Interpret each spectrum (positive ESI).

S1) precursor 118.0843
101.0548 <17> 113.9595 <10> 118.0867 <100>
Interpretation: Tentative composition C5H12NO2+. Retention time: 0.7 min.

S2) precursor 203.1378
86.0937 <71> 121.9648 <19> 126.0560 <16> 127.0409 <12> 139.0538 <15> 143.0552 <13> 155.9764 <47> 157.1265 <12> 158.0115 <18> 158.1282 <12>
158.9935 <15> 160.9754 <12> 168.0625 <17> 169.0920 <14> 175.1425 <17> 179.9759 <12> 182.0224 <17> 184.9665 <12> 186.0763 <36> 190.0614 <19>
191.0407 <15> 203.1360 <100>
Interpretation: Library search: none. No confident formula. Neutral losses: CO to 175.1425. Retention time: 0.7 min.

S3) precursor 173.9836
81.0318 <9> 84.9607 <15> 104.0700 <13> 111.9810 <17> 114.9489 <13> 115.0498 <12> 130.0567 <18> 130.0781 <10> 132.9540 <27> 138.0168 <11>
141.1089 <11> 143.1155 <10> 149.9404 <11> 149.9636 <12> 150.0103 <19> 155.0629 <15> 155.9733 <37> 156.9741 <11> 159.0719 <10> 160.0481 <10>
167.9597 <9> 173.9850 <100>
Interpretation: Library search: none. No confident formula. Neutral losses: H2O to 155.9733. Retention time: 0.7 min.

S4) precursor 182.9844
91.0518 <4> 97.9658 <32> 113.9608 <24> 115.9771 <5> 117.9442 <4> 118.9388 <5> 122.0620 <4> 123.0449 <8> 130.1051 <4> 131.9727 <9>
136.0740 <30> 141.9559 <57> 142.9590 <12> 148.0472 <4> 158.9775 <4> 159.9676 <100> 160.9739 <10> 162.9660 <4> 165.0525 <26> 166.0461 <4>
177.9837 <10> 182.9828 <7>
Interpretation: Reads as inorganic or metal-containing ion. Retention time: 0.7 min.

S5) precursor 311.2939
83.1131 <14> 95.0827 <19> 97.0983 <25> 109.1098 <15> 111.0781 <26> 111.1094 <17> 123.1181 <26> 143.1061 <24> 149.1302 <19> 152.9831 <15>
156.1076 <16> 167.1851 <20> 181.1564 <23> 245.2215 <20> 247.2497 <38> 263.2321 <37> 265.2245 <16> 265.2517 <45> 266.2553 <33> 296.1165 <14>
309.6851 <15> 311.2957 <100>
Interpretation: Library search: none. No confident formula. Neutral losses: C2H6O to 265.2517. Retention time: 0.8 min.

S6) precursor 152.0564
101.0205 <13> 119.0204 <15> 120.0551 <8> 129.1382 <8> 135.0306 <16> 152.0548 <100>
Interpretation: Tentative composition C5H6N5O+. Retention time: 0.8 min.

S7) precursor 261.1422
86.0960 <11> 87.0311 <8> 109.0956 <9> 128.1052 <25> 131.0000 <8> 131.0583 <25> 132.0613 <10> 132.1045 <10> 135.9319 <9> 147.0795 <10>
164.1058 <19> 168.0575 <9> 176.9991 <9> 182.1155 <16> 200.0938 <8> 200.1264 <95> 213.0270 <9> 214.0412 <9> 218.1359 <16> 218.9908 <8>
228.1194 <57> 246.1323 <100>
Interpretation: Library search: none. No confident formula. Neutral losses: HNCO to 218.1359. Fragments with one fitting formula: 86.0960 C5H12N+. Retention time: 0.8 min.

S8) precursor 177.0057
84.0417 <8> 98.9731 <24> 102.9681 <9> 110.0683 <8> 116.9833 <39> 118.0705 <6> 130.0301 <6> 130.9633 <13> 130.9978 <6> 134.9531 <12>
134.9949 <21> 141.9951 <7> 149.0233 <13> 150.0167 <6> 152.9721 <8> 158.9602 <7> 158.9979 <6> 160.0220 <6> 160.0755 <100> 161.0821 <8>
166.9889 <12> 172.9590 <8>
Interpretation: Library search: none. No confident formula. Neutral losses: C2H2O to 134.9949, C2H6O to 130.9633, C2H4O2 to 116.9833. Retention time: 0.9 min.

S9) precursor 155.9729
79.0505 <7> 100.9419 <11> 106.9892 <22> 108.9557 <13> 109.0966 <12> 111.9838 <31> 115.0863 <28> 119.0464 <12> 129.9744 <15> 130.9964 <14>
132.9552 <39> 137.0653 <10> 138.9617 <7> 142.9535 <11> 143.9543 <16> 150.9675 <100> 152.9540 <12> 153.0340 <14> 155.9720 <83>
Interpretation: Reads as inorganic or metal-containing ion. Retention time: 0.9 min.

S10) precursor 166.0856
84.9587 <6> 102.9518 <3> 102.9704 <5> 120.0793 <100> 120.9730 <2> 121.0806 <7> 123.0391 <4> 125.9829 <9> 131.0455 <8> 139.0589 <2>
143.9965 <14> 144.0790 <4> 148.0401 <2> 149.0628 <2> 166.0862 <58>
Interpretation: Tentative composition C9H12NO2+. A better scan would help confirm this. Retention time: 0.9 min.

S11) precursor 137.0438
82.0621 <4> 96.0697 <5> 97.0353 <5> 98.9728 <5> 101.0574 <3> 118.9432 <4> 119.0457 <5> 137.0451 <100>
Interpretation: Tentative composition C4H9O5+. A better scan would help confirm this. Retention time: 1.0 min.

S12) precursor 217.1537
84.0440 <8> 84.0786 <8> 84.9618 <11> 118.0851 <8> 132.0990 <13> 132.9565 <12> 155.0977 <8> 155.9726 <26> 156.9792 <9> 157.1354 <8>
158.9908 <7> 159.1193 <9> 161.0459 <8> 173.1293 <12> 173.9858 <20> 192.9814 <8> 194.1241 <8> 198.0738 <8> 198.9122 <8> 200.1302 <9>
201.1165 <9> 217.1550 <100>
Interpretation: Tentative composition C10H21N2O3+. A better scan would help confirm this. Retention time: 1.0 min.

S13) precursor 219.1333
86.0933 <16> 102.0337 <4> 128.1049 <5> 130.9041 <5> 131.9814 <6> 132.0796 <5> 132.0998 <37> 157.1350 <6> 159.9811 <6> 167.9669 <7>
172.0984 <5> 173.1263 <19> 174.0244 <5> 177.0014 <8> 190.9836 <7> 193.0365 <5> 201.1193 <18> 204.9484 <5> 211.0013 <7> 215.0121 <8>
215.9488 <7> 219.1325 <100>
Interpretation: Ion formula C9H19N2O4+; adduct and structure open. A better scan would help confirm this. Retention time: 1.0 min.

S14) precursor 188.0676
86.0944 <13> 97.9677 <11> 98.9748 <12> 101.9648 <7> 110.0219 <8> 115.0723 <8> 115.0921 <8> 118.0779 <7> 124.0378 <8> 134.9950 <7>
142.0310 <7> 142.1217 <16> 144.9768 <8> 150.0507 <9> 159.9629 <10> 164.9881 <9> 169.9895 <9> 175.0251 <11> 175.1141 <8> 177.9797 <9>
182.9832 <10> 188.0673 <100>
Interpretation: Tentative composition C6H10N3O4+. A better scan would help confirm this. Retention time: 1.0 min.

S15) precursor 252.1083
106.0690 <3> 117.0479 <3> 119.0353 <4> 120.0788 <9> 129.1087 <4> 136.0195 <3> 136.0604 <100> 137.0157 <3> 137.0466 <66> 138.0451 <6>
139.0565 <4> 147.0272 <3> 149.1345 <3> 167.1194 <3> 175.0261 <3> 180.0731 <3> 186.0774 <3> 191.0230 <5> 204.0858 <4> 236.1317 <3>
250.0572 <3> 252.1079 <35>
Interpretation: C10H14N5O3+; most likely C10H13N5O3 as [M+H]+. No structure assigned. A better scan would help confirm this. Retention time: 1.2 min.
Peak formulas, by exact mass: 252.1079 = C10H14N5O3+ (precursor); 137.0466 = C7H7NO2+•; 136.0604 = C5H6N5+; 119.0353 = C5H3N4+
Ranked candidates for C10H13N5O3 [M+H]+: Deoxyadenosine, Nc1ncnc2c1ncn2C1CC(O)C(CO)O1: 0.10; cordycepin, Nc1ncnc2c1ncn2C1OC(CO)CC1O: 0.08; Oxetanocin A, Nc1ncnc2c1ncn2C1OC(CO)C1CO: 0.07; Nc1ncnc2c1ncn2C1OCC(CO)C1O: 0.03; other: 0.72

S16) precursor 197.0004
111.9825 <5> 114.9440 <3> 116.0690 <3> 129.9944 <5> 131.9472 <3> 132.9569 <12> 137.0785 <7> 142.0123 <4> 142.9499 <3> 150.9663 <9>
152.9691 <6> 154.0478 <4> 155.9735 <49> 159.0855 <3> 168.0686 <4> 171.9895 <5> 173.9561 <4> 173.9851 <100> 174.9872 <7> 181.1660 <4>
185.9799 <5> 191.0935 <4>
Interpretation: Reads as inorganic or metal-containing ion. Retention time: 1.2 min.

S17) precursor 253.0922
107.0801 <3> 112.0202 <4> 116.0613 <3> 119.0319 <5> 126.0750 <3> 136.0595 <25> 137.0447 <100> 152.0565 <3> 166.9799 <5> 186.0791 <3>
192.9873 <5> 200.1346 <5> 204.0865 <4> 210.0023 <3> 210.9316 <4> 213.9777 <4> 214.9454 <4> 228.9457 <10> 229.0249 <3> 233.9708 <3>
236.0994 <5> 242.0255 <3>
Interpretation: C10H13N4O4+; most likely C10H12N4O4 as [M+H]+. No structure assigned. Retention time: 1.3 min.
Peak formulas, by exact mass: 137.0447 = C5H5N4O+; 136.0595 = C4H10NO4+
Ranked candidates for C10H12N4O4 [M+H]+: Deoxyinosine, O=c1[nH]cnc2c1ncn2C1CC(O)C(CO)O1: 0.10; O=c1[nH]cnc2c1ncn2C1OC(CO)CC1O: 0.04; other: 0.86

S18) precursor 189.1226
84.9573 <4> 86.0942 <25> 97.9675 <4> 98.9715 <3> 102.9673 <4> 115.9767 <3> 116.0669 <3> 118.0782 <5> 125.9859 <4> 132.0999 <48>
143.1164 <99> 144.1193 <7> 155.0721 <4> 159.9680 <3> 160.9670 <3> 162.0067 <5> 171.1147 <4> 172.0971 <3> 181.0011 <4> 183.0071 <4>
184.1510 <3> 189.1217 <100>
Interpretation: Likely Gly-Leu, CC(C)CC(NC(=O)CN)C(=O)O or a close isomer (C8H16N2O3, [M+H]+). A better scan would help confirm this. Retention time: 1.3 min.
Peak formulas, by exact mass: 189.1217 = C8H17N2O3+ (precursor); 143.1164 = C7H15N2O+
Ranked candidates for C8H16N2O3 [M+H]+: Gly-Leu, CC(C)CC(NC(=O)CN)C(=O)O: 0.74; Gly-Ile, CCC(C)C(NC(=O)CN)C(=O)O: 0.03; other: 0.23

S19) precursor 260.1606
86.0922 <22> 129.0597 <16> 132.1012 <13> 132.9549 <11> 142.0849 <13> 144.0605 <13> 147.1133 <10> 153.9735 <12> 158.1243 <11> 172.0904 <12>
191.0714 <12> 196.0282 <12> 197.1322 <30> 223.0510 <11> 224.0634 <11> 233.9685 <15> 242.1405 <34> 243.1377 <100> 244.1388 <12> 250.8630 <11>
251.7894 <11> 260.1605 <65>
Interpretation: Ion formula C11H22N3O4+; adduct and structure open. A better scan would help confirm this. Much of the strong signal is not assigned to this ion. Retention time: 1.3 min.

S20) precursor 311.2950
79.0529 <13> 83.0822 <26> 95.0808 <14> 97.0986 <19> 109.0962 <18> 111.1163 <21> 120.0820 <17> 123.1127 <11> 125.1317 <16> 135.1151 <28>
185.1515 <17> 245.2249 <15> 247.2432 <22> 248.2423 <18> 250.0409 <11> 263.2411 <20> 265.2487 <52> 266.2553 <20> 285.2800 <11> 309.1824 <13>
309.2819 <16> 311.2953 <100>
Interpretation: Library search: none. No confident formula. Fragments with one fitting formula: 125.1317 C9H17+, 111.1163 C8H15+. Retention time: 1.3 min.

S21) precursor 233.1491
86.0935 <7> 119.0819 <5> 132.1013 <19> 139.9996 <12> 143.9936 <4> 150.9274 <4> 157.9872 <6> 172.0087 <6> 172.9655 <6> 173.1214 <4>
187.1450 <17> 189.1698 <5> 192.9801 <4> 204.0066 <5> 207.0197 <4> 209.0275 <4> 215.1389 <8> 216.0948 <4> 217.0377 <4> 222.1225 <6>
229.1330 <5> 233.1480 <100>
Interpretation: Ion formula C10H21N2O4+; adduct and structure open. Retention time: 1.3 min.

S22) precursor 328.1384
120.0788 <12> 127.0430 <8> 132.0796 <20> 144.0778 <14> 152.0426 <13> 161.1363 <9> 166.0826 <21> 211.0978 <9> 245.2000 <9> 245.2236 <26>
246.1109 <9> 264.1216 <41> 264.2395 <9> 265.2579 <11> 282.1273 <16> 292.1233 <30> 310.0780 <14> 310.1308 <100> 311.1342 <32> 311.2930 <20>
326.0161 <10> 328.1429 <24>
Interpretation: Ion formula C15H22NO7+; adduct and structure open. Retention time: 1.3 min.

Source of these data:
Sample origin: Mus musculus
MS platform: maXis
Preparation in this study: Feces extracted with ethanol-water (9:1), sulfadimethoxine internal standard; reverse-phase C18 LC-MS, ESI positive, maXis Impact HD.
Run details: extract: ethanol-water (9:1); strain: C57Bl/6; method: reverse phase C18, ESI positive, maXis Impact HD; genotype: Iga knockout; treatment: high-fat diet; antibiotics: none; time: 11 months; material: feces; health: NASH, HCC, no IgA
Data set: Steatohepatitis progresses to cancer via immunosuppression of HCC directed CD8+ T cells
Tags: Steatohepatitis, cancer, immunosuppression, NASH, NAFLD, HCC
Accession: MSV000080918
